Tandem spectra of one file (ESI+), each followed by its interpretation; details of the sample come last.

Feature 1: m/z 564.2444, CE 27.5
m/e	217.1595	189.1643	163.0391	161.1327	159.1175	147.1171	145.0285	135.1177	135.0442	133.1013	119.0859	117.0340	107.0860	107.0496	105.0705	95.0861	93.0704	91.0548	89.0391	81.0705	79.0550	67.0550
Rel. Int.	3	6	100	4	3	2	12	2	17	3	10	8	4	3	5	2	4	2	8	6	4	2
ion	-	C14H21+	C9H7O3+	-	-	-	C9H5O2+	-	C8H7O2+	-	C9H11+	C8H5O+	C8H11+	-	C8H9+	-	-	-	C7H5+	C6H9+	C6H7+	-
Annotation: Ion C28H38NO11+, likely [M+NH4]+ of C28H34O11; structure open.

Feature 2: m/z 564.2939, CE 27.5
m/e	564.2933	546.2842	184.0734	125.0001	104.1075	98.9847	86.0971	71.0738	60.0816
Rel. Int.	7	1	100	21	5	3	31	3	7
ion	C26H47NO10P+ precursor	-	C5H15NO4P+	C2H6O4P+	C5H14NO+	-	C5H12N+	-	C3H10N+
Annotation: Best ion formula, uncertain: C26H47NO10P+.

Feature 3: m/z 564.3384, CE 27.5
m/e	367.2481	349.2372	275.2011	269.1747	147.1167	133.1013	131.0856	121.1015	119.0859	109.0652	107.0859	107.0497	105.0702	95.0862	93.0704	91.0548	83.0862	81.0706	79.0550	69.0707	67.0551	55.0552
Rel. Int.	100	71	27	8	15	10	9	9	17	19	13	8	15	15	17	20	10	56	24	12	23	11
ion	C21H35O5+	-	C18H27O2+	C15H25O4+	C11H15+	C10H13+	C10H11+	C9H13+	C9H11+	C7H9O+	C8H11+	C7H7O+	C8H9+	C7H11+	C7H9+	C7H7+	C6H11+	C6H9+	C6H7+	C5H9+	C5H7+	C4H7+
Annotation: A weak lead: MGMG 18:3;O2, C27H46O11, [M+NH4]+.

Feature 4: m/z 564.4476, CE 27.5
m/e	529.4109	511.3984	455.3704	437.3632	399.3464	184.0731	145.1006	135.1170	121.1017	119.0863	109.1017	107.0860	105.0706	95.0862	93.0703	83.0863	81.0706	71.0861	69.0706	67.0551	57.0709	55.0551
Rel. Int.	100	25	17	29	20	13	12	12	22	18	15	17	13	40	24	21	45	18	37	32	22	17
ion	C30H57O7+	-	-	C27H49O4+	C24H47O4+	C9H12O4+•	C11H13+	C10H15+	C9H13+	C9H11+	C8H13+	C8H11+	C8H9+	C7H11+	C7H9+	C6H11+	C6H9+	C5H11+	C5H9+	C5H7+	C4H9+	C4H7+
Annotation: [M+NH4]+ of C30H58O8; a weak lead is bis(2,3-dihydroxypropyl) tetracosanedioate, O=C(CCCCCCCCCCCCCCCCCCCCCCC(=O)OCC(O)CO)OCC(O)CO or something close to it.
Chance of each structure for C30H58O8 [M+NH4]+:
- bis(2,3-dihydroxypropyl) tetracosanedioate, O=C(CCCCCCCCCCCCCCCCCCCCCCC(=O)OCC(O)CO)OCC(O)CO 0.13
- CC(=CCC(=O)OCC(O)COCC(O)COCC(O)CO)CCCC(C)CCCC(C)CCCC(C)C 0.04
- something else 0.83

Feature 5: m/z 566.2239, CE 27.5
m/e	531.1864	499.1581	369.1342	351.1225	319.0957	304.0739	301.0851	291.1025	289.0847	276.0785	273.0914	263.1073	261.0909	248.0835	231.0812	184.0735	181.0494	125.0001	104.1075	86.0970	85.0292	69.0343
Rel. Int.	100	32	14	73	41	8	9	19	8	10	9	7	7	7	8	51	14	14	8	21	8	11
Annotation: Losses from the precursor: H2O + NH3 to 531.1864. By mass alone: 104.1075 C5H14NO+, 86.0970 C5H12N+.

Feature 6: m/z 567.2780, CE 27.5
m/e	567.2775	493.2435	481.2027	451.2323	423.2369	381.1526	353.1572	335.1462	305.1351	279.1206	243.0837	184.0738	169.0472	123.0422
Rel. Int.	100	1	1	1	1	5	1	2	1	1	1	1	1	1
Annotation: Candidate ion formulas, none certain: C27H44NaO11+ (score 0.67, explains 89%). The first would be C27H44O11 as [M+Na]+. If C27H44NaO11+: fragment formulas: 493.2435 C26H37O9+, 423.2369 C21H36NaO7+, 381.1526 C17H26NaO8+, 353.1572 C16H26NaO7+, 335.1462 C16H24NaO6+, 279.1206 C13H20NaO5+, 243.0837 C9H16NaO6+, 169.0472 C6H10NaO4+, 123.0422 C5H8NaO2+.

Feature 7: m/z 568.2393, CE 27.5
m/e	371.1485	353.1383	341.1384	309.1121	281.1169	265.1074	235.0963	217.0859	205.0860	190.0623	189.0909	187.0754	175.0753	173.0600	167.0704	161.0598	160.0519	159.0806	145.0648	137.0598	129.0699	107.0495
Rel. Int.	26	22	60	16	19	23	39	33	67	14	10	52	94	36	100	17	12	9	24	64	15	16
ion	C21H23O6+	-	C20H21O5+	C19H17O4+	C18H17O3+	C14H17O5+	C13H15O4+	C13H13O3+	C12H13O3+	C11H10O3+•	C12H13O2+	C12H11O2+	C11H11O2+	C11H9O2+	C9H11O3+	C10H9O2+	C10H8O2+•	C11H11O+	C10H9O+	C8H9O2+	C10H9+	C7H7O+
Annotation: [M+NH4]+ of C27H34O12; a weak lead is Isoeucommin A, COc1cc(C2OCC3C(c4cc(OC)c(O)c(OC)c4)OCC23)ccc1OC1OC(CO)C(O)C(O)C1O or something close to it. Class: Lignan glycosides.
Chance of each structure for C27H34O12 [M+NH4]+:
- Eucommin A, COc1cc(C2OCC3C(c4cc(OC)c(OC5OC(CO)C(O)C(O)C5O)c(OC)c4)OCC23)ccc1O 0.16
- Isoeucommin A, COc1cc(C2OCC3C(c4cc(OC)c(O)c(OC)c4)OCC23)ccc1OC1OC(CO)C(O)C(O)C1O 0.08
- something else 0.76

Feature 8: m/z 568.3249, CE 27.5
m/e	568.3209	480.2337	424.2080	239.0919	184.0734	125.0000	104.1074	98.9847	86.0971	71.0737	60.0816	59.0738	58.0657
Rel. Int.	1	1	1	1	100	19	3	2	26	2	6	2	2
ion	C26H51NO10P+ precursor	-	-	-	C5H15NO4P+	C2H6O4P+	-	-	C5H12N+	-	C3H10N+	-	-
Annotation: A weak lead: PC 18:1;O2, C26H50NO10P, [M+H]+.

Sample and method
Source given for the study: Sagittaria trifolia
Acquired on: Q Exactive
Title: Reference metabolome of Sagittaria trifolia, several tissues, redundant spectra removed
